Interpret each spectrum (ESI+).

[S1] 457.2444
120.0809:0.37 169.0974:0.12[C8H13N2O2+] 180.0654:0.08[C9H10NO3+] 185.1284:0.09[C9H17N2O2+] 197.0922:0.34[C9H13N2O3+] 227.1181:0.25[C14H15N2O+] 233.1651:0.40[C14H21N2O+] 245.1288:1.00[C14H17N2O2+] 246.1318:0.08 255.1130:0.18[C15H15N2O2+] 261.1600:0.39[C15H21N2O2+] 262.1635:0.04 273.1236:0.71[C15H17N2O3+] 274.1271:0.07 298.1552:0.14[C17H20N3O2+] 299.1395:0.04[C17H19N2O3+] 310.1769:0.06[C15H24N3O4+] 332.1977:0.09[C18H26N3O3+] 340.2033:0.07 344.1605:0.04 368.1974:0.09[C21H26N3O3+ (loss of C3H7NO2)] 386.2071:0.06[C21H28N3O4+ (loss of C3H5NO)]
Which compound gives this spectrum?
C24H33N4O5+; most likely C24H32N4O5 as [M+H]+. No structure assigned. Confidence 0.83. RT = 4.2 min

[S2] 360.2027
102.0551:0.70[C4H8NO2+] 130.0500:0.90[C5H8NO3+] 148.0606:0.73[C5H10NO4+] 149.1327:0.55[C11H17+] 159.0919:0.11 166.1593:0.44[C11H20N+] 167.1433:1.00[C11H19O+] 168.1467:0.07 185.1539:0.88[C11H21O2+] 187.0868:0.13 194.1541:0.21[C12H20NO+] 201.1024:0.47 212.1648:0.58[C12H22NO2+] 213.1488:0.08[C12H21O3+] 229.0975:0.16 231.1594:0.24[C12H23O4+] 250.1805:0.12[C15H24NO2+] 268.1909:0.20[C15H26NO3+ (loss of C2H4O4)] 278.1753:0.09[C16H24NO3+ (loss of CH6O4)] 296.1860:0.47[C16H26NO4+ (loss of CH2O2 + H2O)] 314.1966:0.06[C16H28NO5+ (loss of CH2O2)] 342.1917:0.13[C17H28NO6+ (loss of H2O)]
Annotation?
C17H30NO7+; most likely C17H29NO7 as [M+H]+. No structure assigned. Likely class: Carboxylic acids and derivatives. Confidence 0.81. RT = 4.2 min.
Possible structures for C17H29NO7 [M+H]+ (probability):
O=C(O)CCCCCCCCCCC(=O)NC(CCC(=O)O)C(=O)O (in silico), p=0.11
CCOC(=O)CCCCCCCCC(=O)NC(CCC(=O)O)C(=O)O (in silico), p=0.05
something else, p=0.84

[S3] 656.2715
156.0769:0.01[C6H10N3O2+] 233.1653:0.01[C14H21N2O+] 239.1394:0.04 240.1425:0.02 261.1605:0.01 386.2065:0.01 387.2116:0.02 472.3020:0.01 493.2423:0.05 499.2929:0.02 500.2953:0.08 501.2986:0.03 527.1901:0.01 527.2302:0.19[C25H36N4NaO5S+] 528.2337:0.02 537.2693:0.01 568.2578:0.02 612.2845:0.02[C29H43N5NaO6S+ (loss of CO2)] 614.2626:0.01[C28H41N5NaO7S+ (loss of C2H2O)] 628.2776:0.04[C29H43N5NaO7S+ (loss of CO)] 638.2622:0.02[C30H41N5NaO7S+ (loss of H2O)] 656.2731:1.00[C30H43N5NaO8S+ precursor]
Which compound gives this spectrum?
C30H43N5NaO8S+; most likely C30H43N5O8S as [M+Na]+. No structure assigned. Confidence 0.90. RT = 4.5 min

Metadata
Species: Streptomyces sp.
MS platform: Q Exactive
Preparation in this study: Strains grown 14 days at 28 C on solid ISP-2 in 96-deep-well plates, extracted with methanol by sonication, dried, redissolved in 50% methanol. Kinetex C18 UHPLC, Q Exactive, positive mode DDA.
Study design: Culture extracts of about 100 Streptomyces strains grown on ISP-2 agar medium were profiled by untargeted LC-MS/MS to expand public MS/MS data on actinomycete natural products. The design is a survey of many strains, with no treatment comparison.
Time: 14 days
Material: culture extract
Medium: ISP-2 agar
Method: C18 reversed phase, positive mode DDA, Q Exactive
Extract: methanol
Data set: 100 actinobacteria strains in ISP-2 media
